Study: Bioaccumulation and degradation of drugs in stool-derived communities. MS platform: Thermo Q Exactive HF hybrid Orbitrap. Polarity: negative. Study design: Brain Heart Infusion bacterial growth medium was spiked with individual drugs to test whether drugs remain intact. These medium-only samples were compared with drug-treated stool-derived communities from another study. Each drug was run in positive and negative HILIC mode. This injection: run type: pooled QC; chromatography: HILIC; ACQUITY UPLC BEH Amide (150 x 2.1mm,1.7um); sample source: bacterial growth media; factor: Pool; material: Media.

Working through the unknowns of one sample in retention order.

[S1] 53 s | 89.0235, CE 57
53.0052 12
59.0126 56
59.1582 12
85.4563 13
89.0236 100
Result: Likely formula C3H6O3 ([M-H]-, ion C3H5O3-). A better scan would help confirm this.
Chance of each structure for C3H6O3 [M-H]-: 3-hydroxypropionic acid, O=C(O)CCO (5%); Methoxyacetic acid, COCC(=O)O (3%); 3-(hydroxymethyl)oxiran-2-ol, OCC1OC1O (3%); other (89%)
Annotated peaks: 89.0236 = C3H5O3- (precursor); 59.0126 = C2H3O2-

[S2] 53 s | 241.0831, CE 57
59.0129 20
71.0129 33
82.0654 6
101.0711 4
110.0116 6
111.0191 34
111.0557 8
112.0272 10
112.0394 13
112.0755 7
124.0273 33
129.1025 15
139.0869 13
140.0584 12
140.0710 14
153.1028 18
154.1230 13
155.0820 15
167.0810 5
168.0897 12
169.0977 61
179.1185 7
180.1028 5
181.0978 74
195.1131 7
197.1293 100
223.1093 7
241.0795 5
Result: Small ions: 112.0394 C5H6NO2-, 111.0557 C5H7N2O-, 82.0654 C5H8N-, 71.0129 C3H3O2-, 59.0129 C2H3O2-. The spectrum may be mixed.

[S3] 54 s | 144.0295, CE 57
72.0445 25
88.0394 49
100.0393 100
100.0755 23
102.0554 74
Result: Tentative composition C5H6NO4-. The spectrum may be mixed.
Chance of each structure for C5H7NO4 [M-H]-: 2-(oxaldehydoylamino)propanoic acid, CC(NC(=O)C=O)C(=O)O (49%); other (51%)
Annotated peaks: 100.0393 = C4H6NO2-; 88.0394 = C3H6NO2-; 72.0445 = C3H6NO-

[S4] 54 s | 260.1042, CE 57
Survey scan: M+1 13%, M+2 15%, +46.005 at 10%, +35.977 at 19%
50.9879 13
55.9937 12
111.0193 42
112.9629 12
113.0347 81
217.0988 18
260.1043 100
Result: Likely formula C13H15N3O3 ([M-H]-, ion C13H14N3O3-). A better scan would help confirm this.
Annotated peaks: 260.1043 = C13H14N3O3- (precursor); 113.0347 = C4H5N2O2-; 111.0193 = C4H3N2O2-

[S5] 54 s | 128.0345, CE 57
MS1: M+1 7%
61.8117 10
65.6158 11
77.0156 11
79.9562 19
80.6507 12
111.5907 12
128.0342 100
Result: Ion formula C5H6NO3-; adduct and structure open. A better scan would help confirm this.

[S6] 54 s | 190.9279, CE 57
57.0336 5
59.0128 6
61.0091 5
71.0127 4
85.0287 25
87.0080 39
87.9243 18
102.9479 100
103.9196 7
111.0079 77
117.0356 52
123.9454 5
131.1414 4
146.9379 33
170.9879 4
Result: Likely inorganic or metal-containing ion. The spectrum may be mixed.

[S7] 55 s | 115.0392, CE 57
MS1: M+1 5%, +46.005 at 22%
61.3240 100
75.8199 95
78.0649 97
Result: Ion formula C5H7O3-; adduct and structure open. A better scan would help confirm this.

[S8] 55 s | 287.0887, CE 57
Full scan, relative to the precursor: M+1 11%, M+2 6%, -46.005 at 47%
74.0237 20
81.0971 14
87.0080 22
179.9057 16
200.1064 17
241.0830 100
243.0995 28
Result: Ion formula C11H15N2O7-; adduct and structure open. A better scan would help confirm this.
Annotated peaks: 241.0830 = C10H13N2O5-; 87.0080 = C3H3O3-; 74.0237 = C2H4NO2-

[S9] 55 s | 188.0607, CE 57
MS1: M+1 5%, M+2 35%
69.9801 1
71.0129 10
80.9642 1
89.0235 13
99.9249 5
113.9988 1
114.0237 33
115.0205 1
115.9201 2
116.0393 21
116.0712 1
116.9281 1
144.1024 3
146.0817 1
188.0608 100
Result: Unknown.

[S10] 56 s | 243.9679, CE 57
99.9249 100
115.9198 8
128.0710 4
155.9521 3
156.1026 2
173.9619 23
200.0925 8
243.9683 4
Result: Likely inorganic or metal-containing ion. The spectrum may be mixed.

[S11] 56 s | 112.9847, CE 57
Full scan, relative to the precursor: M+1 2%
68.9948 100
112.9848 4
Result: [M-H]- of C2HF3O2, probably Trifluoroacetic acid, O=C(O)C(F)(F)F. A better scan would help confirm this.
Chance of each structure for C2HF3O2 [M-H]-: Trifluoroacetic acid, O=C(O)C(F)(F)F (77%); other (23%)
Annotated peaks: 112.9848 = C2F3O2- (precursor); 68.9948 = CF3-

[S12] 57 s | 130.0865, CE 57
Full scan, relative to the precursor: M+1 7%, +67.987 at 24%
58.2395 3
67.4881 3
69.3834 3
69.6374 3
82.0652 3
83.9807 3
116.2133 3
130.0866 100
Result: Tentative composition C6H12NO2-. A better scan would help confirm this.

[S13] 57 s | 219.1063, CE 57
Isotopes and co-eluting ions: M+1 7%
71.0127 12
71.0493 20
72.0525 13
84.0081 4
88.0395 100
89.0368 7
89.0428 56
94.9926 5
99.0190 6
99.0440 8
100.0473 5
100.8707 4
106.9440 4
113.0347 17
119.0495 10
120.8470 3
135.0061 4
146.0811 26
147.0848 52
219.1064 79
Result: [M-H]- of C9H17NO5, probably pantothenic acid, CC(C)(CO)C(O)C(=O)NCCC(=O)O. What was isolated is the M+1 isotope of that ion.

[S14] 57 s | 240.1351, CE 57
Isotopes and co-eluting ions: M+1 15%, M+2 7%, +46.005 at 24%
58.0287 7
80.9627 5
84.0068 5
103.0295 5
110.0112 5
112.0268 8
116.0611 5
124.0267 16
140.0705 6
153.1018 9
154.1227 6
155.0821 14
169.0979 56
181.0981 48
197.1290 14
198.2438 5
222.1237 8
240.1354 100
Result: Tentatively CC(C)CC1NC(=O)C(CCC(N)=O)NC1=O or a related isomer (C11H19N3O3, [M-H]-). Class: Carboxylic acids and derivatives.
Chance of each structure for C11H19N3O3 [M-H]-: CC(C)CC1NC(=O)C(CCC(N)=O)NC1=O (52%); 3-(5-butan-2-yl-3,6-dioxopiperazin-2-yl)propanamide, CCC(C)C1NC(=O)C(CCC(N)=O)NC1=O (in silico) (3%); other (45%)
Annotated peaks: 240.1354 = C11H18N3O3- (precursor); 222.1237 = C11H16N3O2-; 197.1290 = C10H17N2O2-; 181.0981 = C9H13N2O2-; 169.0979 = C8H13N2O2-; 155.0821 = C7H11N2O2-; 154.1227 = C9H16NO-; 153.1018 = C8H13N2O-; 140.0705 = C7H10NO2-; 58.0287 = C2H4NO-

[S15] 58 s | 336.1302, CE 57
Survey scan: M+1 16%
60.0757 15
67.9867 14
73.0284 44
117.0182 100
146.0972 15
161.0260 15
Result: Tentative formulas, best first: C13H22NO9- (76% of fragment height). Top candidate: [M-H]- of C13H23NO9. Assuming C13H22NO9-: fragment formulas: 146.0972 C10H12N-, 117.0182 C4H5O4-, 73.0284 C3H5O2-.

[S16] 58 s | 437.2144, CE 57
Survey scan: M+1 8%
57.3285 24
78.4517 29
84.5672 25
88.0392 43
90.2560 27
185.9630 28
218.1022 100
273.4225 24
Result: Ion formula C18H33N2O10-; adduct and structure open. Class: Organooxygen compounds. This ion alone may not settle the call.
Annotated peaks: 218.1022 = C9H16NO5-; 88.0392 = C3H6NO2-

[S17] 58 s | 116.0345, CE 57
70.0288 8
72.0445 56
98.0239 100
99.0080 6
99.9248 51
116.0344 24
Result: Precursor loses H2O to 98.0239, CO2 to 72.0445. Small ions: 99.0080 C4H3O3-, 98.0239 C4H4NO2-, 72.0445 C3H6NO-, 70.0288 C3H4NO-.

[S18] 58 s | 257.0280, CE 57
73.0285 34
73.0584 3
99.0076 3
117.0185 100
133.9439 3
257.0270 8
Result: Tentative composition C10H9O8-. A better scan would help confirm this.
Annotated peaks: 257.0270 = C10H9O8- (precursor); 117.0185 = C4H5O4-; 73.0285 = C3H5O2-

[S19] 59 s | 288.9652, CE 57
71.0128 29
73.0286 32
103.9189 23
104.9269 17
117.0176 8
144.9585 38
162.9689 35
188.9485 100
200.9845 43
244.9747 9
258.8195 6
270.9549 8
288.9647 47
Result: Likely inorganic or metal-containing ion.
